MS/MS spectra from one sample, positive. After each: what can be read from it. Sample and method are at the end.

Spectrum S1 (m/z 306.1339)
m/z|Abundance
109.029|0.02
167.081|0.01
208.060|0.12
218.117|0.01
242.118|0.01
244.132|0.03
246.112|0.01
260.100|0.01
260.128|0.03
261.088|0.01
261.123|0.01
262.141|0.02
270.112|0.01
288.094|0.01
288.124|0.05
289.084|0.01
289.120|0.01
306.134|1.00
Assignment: Precursor loses H2O to 288.124, CH2O2 to 260.128. Peaks explained: 260.128 C15H18NO3+, 244.132 C15H18NO2+, 208.060 C10H10NO4+. Ion C16H20NO5+, likely [M+H]+ of C16H19NO5; structure open. RT 1.7 min.
Possible structures for C16H19NO5 [M+H]+ (probability): CCCCC1(O)CC(=O)OCc2c1cc1n(c2=O)CCC1=O, p=18%; something else, p=82%

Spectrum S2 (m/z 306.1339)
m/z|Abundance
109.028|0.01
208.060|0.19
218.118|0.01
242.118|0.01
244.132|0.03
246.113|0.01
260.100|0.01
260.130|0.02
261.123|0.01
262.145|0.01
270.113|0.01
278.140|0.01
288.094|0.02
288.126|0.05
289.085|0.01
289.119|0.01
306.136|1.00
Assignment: Tentative formulas, best first: C16H20NO5+ (39% of fragment height). Top candidate: [M+H]+ of C16H19NO5. Under C16H20NO5+: fragments: 262.145 C15H20NO3+, 208.060 C10H10NO4+. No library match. RT 1.8 min.

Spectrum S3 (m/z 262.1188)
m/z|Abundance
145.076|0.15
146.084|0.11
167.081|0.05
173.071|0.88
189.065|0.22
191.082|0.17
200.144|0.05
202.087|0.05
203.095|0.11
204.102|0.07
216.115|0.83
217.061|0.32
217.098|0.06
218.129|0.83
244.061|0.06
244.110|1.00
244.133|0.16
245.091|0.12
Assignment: Precursor loses NH3 to 245.091, CO2 to 218.129, C2H7N to 217.061. Fragments: 218.129 C12H16N3O+, 217.061 C11H9N2O3+, 173.071 C10H9N2O+. Ion C13H16N3O3+, likely [M+H]+ of C13H15N3O3; structure open. RT 1.9 min.

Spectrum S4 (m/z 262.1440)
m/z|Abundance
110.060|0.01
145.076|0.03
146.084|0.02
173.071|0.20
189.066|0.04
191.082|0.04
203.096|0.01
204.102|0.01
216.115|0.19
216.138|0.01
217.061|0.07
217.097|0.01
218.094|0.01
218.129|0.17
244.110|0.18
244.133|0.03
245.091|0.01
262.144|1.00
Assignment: Precursor loses H2O to 244.133. Assigned ions: 244.133 C15H18NO2+, 110.060 C6H8NO+. Tentative composition C15H20NO3+. RT 2.0 min.

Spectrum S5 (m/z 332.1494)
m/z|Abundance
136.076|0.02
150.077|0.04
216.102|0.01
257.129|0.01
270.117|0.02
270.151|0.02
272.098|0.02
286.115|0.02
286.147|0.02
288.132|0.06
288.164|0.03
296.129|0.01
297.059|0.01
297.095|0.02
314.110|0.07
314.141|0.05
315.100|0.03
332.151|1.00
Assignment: Precursor loses 2 H2O to 296.129. Tentative composition C18H22NO5+. This scan alone may not settle the call. RT 2.0 min.

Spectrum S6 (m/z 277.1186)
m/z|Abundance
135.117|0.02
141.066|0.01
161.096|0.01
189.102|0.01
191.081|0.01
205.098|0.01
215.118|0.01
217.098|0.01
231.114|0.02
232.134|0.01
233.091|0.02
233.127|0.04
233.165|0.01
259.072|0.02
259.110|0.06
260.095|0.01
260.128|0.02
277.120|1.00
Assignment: Precursor loses C2H4O2 to 217.098. Tentative composition C14H17N2O4+. This scan alone may not settle the call. RT 2.0 min.

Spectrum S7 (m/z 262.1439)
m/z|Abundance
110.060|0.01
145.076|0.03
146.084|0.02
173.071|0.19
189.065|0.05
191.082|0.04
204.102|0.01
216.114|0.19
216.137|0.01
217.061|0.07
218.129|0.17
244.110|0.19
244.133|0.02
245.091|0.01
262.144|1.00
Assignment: Precursor loses H2O to 244.133. Fragments: 244.133 C15H18NO2+, 204.102 C12H14NO2+. Tentative composition C15H20NO3+. RT 2.1 min.

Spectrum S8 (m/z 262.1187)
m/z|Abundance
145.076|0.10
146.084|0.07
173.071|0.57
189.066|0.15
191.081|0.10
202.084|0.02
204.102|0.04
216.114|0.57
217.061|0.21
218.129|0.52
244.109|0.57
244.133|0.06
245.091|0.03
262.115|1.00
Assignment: Precursor loses CO2 to 218.129, C2H7N to 217.061, CH2O2 to 216.114. Fragments: 218.129 C12H16N3O+, 217.061 C11H9N2O3+, 191.081 C10H11N2O2+, 189.066 C10H9N2O2+, 173.071 C10H9N2O+, 145.076 C9H9N2+. Ion C13H16N3O3+, likely [M+H]+ of C13H15N3O3; structure open. RT 2.1 min.

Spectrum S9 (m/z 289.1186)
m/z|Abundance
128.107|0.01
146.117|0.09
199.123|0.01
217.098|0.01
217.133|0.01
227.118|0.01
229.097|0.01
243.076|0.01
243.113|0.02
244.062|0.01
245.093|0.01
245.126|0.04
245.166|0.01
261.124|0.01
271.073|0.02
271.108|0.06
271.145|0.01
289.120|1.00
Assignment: Precursor loses H2O to 271.108, CO to 261.124, CH2O2 to 243.113, C2H4O2 to 229.097. Assigned ions: 271.108 C15H15N2O3+, 243.113 C14H15N2O2+, 229.097 C13H13N2O2+, 227.118 C14H15N2O+. Ion C15H17N2O4+, likely [M+H]+ of C15H16N2O4; structure open. RT 2.2 min.

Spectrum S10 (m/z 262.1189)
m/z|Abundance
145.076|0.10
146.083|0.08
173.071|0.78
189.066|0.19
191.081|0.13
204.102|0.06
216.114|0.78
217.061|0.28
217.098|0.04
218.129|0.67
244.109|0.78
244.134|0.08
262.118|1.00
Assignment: Precursor loses H2O to 244.109, CO2 to 218.129, C2H7N to 217.061, CH2O2 to 216.114. Fragments: 218.129 C12H16N3O+, 217.061 C11H9N2O3+, 216.114 C12H14N3O+, 173.071 C10H9N2O+. Ion C13H16N3O3+, likely [M+H]+ of C13H15N3O3; structure open. RT 2.2 min.

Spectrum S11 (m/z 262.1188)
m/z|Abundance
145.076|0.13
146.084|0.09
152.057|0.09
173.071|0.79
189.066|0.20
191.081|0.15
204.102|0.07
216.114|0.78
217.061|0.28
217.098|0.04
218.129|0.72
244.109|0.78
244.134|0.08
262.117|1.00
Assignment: Precursor loses H2O to 244.109, CO2 to 218.129, C2H7N to 217.061, CH2O2 to 216.114. Fragments: 218.129 C12H16N3O+, 216.114 C12H14N3O+, 173.071 C10H9N2O+. Ion C13H16N3O3+, likely [M+H]+ of C13H15N3O3; structure open. RT 2.3 min.

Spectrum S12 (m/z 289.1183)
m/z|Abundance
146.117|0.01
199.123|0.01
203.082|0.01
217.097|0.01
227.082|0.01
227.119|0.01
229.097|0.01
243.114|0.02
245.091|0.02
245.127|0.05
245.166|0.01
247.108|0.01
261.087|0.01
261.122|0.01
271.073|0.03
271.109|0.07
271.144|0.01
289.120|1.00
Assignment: Precursor loses H2O to 271.109, CO to 261.122, C2H4O2 to 229.097. Fragments: 271.109 C15H15N2O3+, 261.122 C14H17N2O3+, 245.091 C13H13N2O3+, 229.097 C13H13N2O2+. Ion C15H17N2O4+, likely [M+H]+ of C15H16N2O4; structure open. RT 2.3 min.
Possible structures for C15H16N2O4 [M+H]+ (probability): Apaziquone, Cn1c(C=CCO)c(CO)c2c1C(=O)C=C(N1CC1)C2=O, p=27%; CC1=NC(=Cc2[nH]c(C)c(C(=O)O)c2C)C(C)=C1C(=O)O, p=4%; something else, p=69%

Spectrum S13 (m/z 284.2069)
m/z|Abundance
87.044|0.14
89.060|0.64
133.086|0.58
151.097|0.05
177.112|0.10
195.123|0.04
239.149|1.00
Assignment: Precursor loses C2H7N to 239.149. Fragments: 239.149 C10H23O6+, 89.060 C4H9O2+. [M+NH4]+ of C12H26O6; best candidate, uncertain: 3,6,9,12,15-Pentaoxaheptadecan-1-ol, CCOCCOCCOCCOCCOCCO. Class: Organooxygen compounds. RT 2.4 min.
Possible structures for C12H26O6 [M+NH4]+ (probability): 3,6,9,12,15-Pentaoxaheptadecan-1-ol, CCOCCOCCOCCOCCOCCO, p=55%; something else, p=45%

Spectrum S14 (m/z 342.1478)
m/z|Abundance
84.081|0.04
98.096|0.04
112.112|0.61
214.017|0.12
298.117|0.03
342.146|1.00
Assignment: Small ions: 112.112 C7H14N+, 98.096 C6H12N+, 84.081 C5H10N+. Tentative formulas, best first: C15H24N3O4S+ (58% of fragment height). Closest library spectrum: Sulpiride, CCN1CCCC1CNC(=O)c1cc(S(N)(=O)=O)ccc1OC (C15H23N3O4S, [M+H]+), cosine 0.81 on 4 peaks; too weak to name it. RT 2.4 min.

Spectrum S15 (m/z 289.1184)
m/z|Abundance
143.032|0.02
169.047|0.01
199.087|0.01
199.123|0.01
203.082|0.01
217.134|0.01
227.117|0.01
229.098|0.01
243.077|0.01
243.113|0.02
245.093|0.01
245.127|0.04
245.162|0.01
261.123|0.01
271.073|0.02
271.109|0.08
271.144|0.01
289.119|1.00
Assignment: Precursor loses H2O to 271.109, CO to 261.123, CH2O2 to 243.113, C2H4O2 to 229.098. Peaks explained: 271.109 C15H15N2O3+, 243.113 C14H15N2O2+, 227.117 C14H15N2O+. Ion C15H17N2O4+, likely [M+H]+ of C15H16N2O4; structure open. RT 2.4 min.
Possible structures for C15H16N2O4 [M+H]+ (probability): Apaziquone, Cn1c(C=CCO)c(CO)c2c1C(=O)C=C(N1CC1)C2=O, p=27%; CC1=NC(=Cc2[nH]c(C)c(C(=O)O)c2C)C(C)=C1C(=O)O, p=4%; something else, p=69%

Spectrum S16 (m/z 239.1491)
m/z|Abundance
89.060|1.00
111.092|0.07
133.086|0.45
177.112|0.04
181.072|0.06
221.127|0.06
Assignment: Tentative formulas, best first: C10H23O6+ (51% of fragment height). Top candidate: [M+H]+ of C10H22O6. Under C10H23O6+: assigned ions: 177.112 C8H17O4+, 133.086 C6H13O3+, 89.060 C4H9O2+. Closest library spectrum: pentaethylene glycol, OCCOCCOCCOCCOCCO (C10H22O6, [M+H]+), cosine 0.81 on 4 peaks; too weak to name it. RT 2.5 min.

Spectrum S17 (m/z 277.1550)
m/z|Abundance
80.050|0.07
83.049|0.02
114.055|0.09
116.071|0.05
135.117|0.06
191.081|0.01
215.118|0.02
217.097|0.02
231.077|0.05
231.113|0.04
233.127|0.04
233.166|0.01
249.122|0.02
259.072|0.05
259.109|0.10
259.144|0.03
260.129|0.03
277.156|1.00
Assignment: Precursor loses NH3 to 260.129, H2O to 259.144, CO2 to 233.166, C2H6O to 231.113. Small ions: 135.117 C10H15+, 116.071 C5H10NO2+, 114.055 C5H8NO2+, 83.049 C5H7O+, 80.050 C5H6N+. No formula scored well. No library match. RT 2.6 min.

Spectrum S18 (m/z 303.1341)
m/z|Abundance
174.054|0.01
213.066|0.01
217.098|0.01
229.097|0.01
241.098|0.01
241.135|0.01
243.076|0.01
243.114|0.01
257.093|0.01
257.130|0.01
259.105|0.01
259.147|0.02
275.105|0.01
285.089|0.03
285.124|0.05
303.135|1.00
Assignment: Precursor loses H2O to 285.124, C2H6O to 257.093. Composition C16H19N2O4+; not identified further. This ion alone may not settle the call. RT 2.6 min.

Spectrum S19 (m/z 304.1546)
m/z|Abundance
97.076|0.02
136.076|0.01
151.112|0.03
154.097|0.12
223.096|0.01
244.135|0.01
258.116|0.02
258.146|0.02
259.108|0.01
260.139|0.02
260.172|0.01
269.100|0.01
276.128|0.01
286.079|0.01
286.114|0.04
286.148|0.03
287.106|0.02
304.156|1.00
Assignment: Small ions: 154.097 C7H12N3O+, 151.112 C10H15O+, 136.076 C8H10NO+, 97.076 C5H9N2+. No formula scored well. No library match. RT 2.6 min.

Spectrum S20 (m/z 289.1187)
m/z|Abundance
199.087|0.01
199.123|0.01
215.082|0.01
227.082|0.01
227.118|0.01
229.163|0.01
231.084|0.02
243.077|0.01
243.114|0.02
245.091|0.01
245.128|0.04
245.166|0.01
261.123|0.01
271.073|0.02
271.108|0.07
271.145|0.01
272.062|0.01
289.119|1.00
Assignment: Precursor loses H2O to 271.108, CO to 261.123, CO2 to 245.128, CH2O2 to 243.114. Peaks explained: 271.108 C15H15N2O3+, 261.123 C14H17N2O3+, 245.128 C14H17N2O2+, 243.114 C14H15N2O2+, 227.118 C14H15N2O+, 199.123 C13H15N2+. Ion C15H17N2O4+, likely [M+H]+ of C15H16N2O4; structure open. RT 2.6 min.
Possible structures for C15H16N2O4 [M+H]+ (probability): Apaziquone, Cn1c(C=CCO)c(CO)c2c1C(=O)C=C(N1CC1)C2=O, p=27%; CC1=NC(=Cc2[nH]c(C)c(C(=O)O)c2C)C(C)=C1C(=O)O, p=4%; something else, p=69%

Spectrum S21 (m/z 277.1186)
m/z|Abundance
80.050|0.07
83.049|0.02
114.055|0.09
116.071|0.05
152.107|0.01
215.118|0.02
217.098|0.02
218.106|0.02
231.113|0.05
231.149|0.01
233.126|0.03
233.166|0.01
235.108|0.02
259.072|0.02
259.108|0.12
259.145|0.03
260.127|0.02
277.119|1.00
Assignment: Precursor loses H2O to 259.108, C2H2O to 235.108, CH2O2 to 231.113, C2H4O2 to 217.098. Ion C14H17N2O4+, likely [M+H]+ of C14H16N2O4; structure open. This scan alone may not settle the call. RT 2.7 min.

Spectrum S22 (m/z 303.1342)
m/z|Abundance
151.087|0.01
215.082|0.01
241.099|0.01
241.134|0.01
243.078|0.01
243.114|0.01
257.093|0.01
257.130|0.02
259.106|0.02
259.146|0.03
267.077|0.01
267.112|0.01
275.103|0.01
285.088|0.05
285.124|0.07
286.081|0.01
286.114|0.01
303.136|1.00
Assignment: Precursor loses H2O to 285.124, C2H4 to 275.103, 2 H2O to 267.112, C2H6O to 257.093. Composition C16H19N2O4+; not identified further. This scan alone may not settle the call. RT 2.7 min.

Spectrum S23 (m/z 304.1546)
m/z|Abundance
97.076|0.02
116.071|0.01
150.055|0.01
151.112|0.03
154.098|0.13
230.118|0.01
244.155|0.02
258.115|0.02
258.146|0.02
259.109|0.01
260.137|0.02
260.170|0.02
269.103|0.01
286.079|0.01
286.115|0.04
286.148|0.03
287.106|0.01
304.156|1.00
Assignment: Small ions: 154.098 C7H12N3O+, 151.112 C10H15O+, 116.071 C5H10NO2+, 97.076 C5H9N2+. No formula scored well. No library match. RT 2.7 min.

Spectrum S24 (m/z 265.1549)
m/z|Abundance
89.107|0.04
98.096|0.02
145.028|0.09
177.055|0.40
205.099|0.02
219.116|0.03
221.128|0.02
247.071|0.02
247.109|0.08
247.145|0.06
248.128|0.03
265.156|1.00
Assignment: Precursor loses H2O to 247.145. Fragment formulas: 247.145 C14H19N2O2+, 177.055 C10H9O3+, 145.028 C9H5O2+, 89.107 C4H13N2+. [M+H]+ of C14H20N2O3, probably Feruloylputrescine, COc1cc(C=CC(=O)NCCCCN)ccc1O. Class: Cinnamic acids and derivatives. RT 2.8 min.
Possible structures for C14H20N2O3 [M+H]+ (probability): Feruloylputrescine, COc1cc(C=CC(=O)NCCCCN)ccc1O, p=73%; COc1ccc(C=CC(=O)NCCCCN)cc1O, p=3%; something else, p=24%

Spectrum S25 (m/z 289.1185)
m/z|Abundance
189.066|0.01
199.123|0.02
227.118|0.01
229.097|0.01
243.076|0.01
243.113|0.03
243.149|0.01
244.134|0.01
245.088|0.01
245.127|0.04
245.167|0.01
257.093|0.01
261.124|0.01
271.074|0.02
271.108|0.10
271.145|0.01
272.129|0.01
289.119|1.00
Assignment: Precursor loses H2O to 271.108, CH2O2 to 243.113, C2H4O2 to 229.097. Fragment formulas: 271.108 C15H15N2O3+, 243.113 C14H15N2O2+, 227.118 C14H15N2O+, 199.123 C13H15N2+. Tentatively Apaziquone, Cn1c(C=CCO)c(CO)c2c1C(=O)C=C(N1CC1)C2=O or a related isomer (C15H16N2O4, [M+H]+). RT 2.8 min.
Possible structures for C15H16N2O4 [M+H]+ (probability): Apaziquone, Cn1c(C=CCO)c(CO)c2c1C(=O)C=C(N1CC1)C2=O, p=27%; CC1=NC(=Cc2[nH]c(C)c(C(=O)O)c2C)C(C)=C1C(=O)O, p=4%; something else, p=69%

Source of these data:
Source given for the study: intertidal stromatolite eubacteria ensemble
MS platform: Q Exactive
Site: S1
Method: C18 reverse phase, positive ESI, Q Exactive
Setting: stromatolite barrage pool
Material: pool water (dissolved organic matter)
Study: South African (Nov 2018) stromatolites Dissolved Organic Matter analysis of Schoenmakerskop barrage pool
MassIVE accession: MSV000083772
